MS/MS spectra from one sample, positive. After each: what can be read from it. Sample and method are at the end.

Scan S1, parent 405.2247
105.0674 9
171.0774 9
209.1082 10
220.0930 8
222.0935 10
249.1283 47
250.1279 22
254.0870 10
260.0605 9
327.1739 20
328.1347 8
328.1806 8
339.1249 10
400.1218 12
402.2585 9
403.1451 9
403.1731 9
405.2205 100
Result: Tentative composition C21H34NaO6+. This ion alone may not settle the call. tR 387 s.

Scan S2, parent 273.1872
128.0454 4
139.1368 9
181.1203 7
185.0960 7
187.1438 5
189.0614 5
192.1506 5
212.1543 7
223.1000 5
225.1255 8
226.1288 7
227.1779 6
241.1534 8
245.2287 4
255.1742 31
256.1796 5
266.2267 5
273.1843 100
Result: Tentatively Galaxolidone, CC1COC(=O)c2cc3c(cc21)C(C)(C)C(C)C3(C)C (C18H24O2, [M+H]+). tR 363 s.

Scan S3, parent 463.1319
123.1167 9 C9H15+
172.1282 13
219.1373 10
329.1851 10
356.1195 16
357.1182 26
401.1097 100
402.1129 22
403.1046 67
404.1129 22 C21H20F2NO3S+
405.1173 9
419.1164 10
446.3340 9
460.2856 9
461.1332 22
461.2103 13
461.2925 12
463.1279 33 C23H22F3N2O3S+ (precursor)
Result: Tentative composition C23H22F3N2O3S+. This scan alone may not settle the call. tR 449 s.

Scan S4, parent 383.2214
151.0204 9
206.1400 10
213.1247 11
222.0104 9
243.1698 9 C15H24NaO+
273.0602 9
275.8561 9
303.8911 9
326.2104 8
329.2941 8
335.1890 9
341.2061 100 C20H30NaO3+
341.2575 12
342.2086 28
345.1621 8
345.2435 8
367.1621 9
383.2213 28 C22H32NaO4+ (precursor)
Result: Tentative composition C22H32NaO4+. This ion alone may not settle the call. tR 328 s.

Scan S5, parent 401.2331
216.1131 5
242.1295 9
287.1724 4
309.1792 6 C19H26NaO2+
323.1984 11
324.2058 4
325.2082 8
339.1878 8
341.2093 46 C20H30NaO3+
342.2110 7
355.2229 5 C21H32NaO3+
367.1827 6
381.2067 5
383.2154 4 C22H32NaO4+
384.2256 18
399.2154 27
399.3022 5
401.2292 100 C22H34NaO5+ (precursor)
Result: Tentative composition C22H34NaO5+. tR 309 s.

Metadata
Source: Cyanobacteria
Mass spectrometer: maXis
Preparation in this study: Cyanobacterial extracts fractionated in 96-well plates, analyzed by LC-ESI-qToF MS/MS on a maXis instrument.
Method: LC-ESI-qToF MS/MS, maXis
Data set: Cyanobacteria
